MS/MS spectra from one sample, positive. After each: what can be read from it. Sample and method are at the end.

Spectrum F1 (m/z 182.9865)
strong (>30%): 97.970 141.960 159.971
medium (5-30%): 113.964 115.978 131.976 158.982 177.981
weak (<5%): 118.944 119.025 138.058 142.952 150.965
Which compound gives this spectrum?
Likely inorganic or metal-containing ion. It comes off at 94 s.

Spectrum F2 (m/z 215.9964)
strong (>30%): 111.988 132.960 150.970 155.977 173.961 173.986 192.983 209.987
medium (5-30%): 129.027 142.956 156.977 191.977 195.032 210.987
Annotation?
Likely inorganic or metal-containing ion. It comes off at 94 s.

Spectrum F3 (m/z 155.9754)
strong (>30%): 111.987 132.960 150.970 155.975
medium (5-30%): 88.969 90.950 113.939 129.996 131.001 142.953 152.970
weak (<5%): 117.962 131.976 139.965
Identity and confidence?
Likely inorganic or metal-containing ion. It comes off at 95 s.

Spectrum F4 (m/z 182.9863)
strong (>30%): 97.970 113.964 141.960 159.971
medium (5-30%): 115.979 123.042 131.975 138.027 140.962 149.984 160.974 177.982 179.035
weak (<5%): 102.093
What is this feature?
Likely inorganic or metal-containing ion. It comes off at 95 s.

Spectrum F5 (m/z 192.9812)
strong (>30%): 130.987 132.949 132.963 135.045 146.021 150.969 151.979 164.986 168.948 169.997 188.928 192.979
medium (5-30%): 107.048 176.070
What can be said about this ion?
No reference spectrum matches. No formula scored well. Neutral losses: CO to 164.986, C2H2O to 150.969. It comes off at 95 s.

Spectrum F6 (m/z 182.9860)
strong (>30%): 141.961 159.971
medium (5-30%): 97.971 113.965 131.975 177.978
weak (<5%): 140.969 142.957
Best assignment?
Likely inorganic or metal-containing ion. It comes off at 96 s.

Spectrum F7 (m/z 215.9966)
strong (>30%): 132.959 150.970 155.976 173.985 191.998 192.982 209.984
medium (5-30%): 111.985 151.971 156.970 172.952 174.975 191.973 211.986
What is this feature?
Likely inorganic or metal-containing ion. It comes off at 96 s.

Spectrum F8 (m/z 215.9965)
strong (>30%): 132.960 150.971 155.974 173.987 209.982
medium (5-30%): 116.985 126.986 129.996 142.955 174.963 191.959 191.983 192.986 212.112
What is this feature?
Likely inorganic or metal-containing ion. It comes off at 97 s.

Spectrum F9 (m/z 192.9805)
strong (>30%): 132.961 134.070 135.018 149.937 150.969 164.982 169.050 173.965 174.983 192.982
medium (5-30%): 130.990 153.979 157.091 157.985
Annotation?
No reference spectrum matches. No formula scored well. Neutral losses: C2H2O to 150.969. It comes off at 98 s.

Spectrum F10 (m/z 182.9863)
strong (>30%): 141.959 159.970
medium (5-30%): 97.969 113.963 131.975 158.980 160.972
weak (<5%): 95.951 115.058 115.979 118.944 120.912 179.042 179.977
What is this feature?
Likely inorganic or metal-containing ion. It comes off at 100 s.

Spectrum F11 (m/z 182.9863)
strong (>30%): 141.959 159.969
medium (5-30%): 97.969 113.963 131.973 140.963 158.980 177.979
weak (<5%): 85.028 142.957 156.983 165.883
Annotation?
Likely inorganic or metal-containing ion. It comes off at 100 s.

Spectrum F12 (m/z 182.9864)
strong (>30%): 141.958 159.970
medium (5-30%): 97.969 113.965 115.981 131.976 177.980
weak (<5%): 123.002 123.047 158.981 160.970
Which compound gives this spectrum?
Likely inorganic or metal-containing ion. It comes off at 101 s.

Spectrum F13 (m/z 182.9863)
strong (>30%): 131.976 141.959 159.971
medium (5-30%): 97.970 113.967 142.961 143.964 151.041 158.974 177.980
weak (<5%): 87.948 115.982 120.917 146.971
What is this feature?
Likely inorganic or metal-containing ion. It comes off at 102 s.

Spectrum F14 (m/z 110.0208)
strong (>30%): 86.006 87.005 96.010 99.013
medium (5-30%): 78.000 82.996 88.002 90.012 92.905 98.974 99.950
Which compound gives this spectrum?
Probably not a sample metabolite as such: magnesium adduct ion, MgC2H4N3O+. A better scan would help confirm this. It comes off at 104 s.

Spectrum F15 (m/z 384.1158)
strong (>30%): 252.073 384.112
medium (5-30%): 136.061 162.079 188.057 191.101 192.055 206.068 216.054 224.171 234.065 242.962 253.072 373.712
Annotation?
[M+H]+ of C14H17N5O8, probably S-N6-succinyladenosine, O=C(O)CC(Nc1ncnc2c1ncn2C1OC(CO)C(O)C1O)C(=O)O. It comes off at 106 s.
Candidates for C14H17N5O8 [M+H]+, with the chance of each: S-N6-succinyladenosine, O=C(O)CC(Nc1ncnc2c1ncn2C1OC(CO)C(O)C1O)C(=O)O: 76% | something else: 24%
Peak formulas, by exact mass: 384.112 = C14H18N5O8+ precursor | 253.072 = C13H9N4O2+ loss of CH9NO6

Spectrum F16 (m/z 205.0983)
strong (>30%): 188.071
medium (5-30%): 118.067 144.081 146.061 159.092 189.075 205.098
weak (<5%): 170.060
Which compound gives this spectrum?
Tentatively Tryptophan, NC(Cc1c[nH]c2ccccc12)C(=O)O (C11H12N2O2, [M+H]+). A better scan would help confirm this. It comes off at 107 s.
Candidates for C11H12N2O2 [M+H]+, with the chance of each: Tryptophan, NC(Cc1c[nH]c2ccccc12)C(=O)O: 64% | something else: 36%
Peak formulas, by exact mass: 205.098 = C11H13N2O2+ precursor | 188.071 = C11H10NO2+ loss of NH3 | 170.060 = C11H8NO+ loss of H2O + NH3 | 144.081 = C10H10N+ loss of CH3NO2

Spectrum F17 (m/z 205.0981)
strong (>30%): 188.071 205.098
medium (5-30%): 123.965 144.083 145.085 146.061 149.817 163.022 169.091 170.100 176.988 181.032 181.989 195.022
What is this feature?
Ion formula C11H13N2O2+; adduct and structure open. A better scan would help confirm this. It comes off at 108 s.

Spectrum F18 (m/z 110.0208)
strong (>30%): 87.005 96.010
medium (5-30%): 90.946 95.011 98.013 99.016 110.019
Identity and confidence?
Probably not a sample metabolite as such: magnesium adduct ion, MgC2H4N3O+. A better scan would help confirm this. It comes off at 108 s.

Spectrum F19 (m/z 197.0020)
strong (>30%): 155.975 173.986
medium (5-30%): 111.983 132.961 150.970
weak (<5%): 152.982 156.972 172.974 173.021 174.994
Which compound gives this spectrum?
Likely inorganic or metal-containing ion. It comes off at 110 s.

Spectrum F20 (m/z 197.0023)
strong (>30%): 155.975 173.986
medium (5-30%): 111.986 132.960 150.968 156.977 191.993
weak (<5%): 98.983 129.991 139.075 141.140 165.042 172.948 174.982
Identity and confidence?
Likely inorganic or metal-containing ion. It comes off at 113 s.

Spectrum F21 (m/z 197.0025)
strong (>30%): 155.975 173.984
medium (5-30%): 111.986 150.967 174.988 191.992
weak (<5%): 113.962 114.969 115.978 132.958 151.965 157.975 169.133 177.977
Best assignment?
Likely inorganic or metal-containing ion. It comes off at 116 s.

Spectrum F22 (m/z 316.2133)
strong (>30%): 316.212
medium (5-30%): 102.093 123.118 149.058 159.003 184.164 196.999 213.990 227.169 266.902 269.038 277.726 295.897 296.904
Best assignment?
Tentative composition C16H30NO5+. A better scan would help confirm this. Much of the strong signal is not assigned to this ion. It comes off at 116 s.

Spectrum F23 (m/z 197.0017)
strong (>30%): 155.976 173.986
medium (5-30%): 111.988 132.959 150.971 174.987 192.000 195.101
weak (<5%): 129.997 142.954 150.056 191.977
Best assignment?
Likely inorganic or metal-containing ion. It comes off at 117 s.

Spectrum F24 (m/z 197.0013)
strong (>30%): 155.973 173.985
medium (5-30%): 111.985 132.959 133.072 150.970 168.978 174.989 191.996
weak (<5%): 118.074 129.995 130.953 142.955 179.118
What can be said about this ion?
Likely inorganic or metal-containing ion. It comes off at 119 s.

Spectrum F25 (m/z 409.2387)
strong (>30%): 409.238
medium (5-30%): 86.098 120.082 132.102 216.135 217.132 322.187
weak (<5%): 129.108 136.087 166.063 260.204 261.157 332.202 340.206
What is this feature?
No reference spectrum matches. No formula scored well. It comes off at 123 s.

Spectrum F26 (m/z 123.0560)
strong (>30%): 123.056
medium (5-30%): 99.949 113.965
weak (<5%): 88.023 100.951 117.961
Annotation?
Tentative composition C6H7N2O+. A better scan would help confirm this. It comes off at 126 s.

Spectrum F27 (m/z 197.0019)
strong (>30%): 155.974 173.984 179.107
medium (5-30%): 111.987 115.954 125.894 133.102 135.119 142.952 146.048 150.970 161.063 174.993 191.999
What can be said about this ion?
Likely inorganic or metal-containing ion. A better scan would help confirm this. It comes off at 131 s.

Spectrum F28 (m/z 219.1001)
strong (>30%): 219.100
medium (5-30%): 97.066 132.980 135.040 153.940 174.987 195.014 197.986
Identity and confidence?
Tentative composition C11H16NaO3+. A better scan would help confirm this. It comes off at 131 s.

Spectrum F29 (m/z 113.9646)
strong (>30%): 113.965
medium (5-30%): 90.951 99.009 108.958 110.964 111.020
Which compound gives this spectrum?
Probably not a sample metabolite as such: iron adduct ion, FeC2H4NO+. A better scan would help confirm this. It comes off at 132 s.

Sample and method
Mass spectrometer: maXis
Run details: run type: pooled QC
Dataset: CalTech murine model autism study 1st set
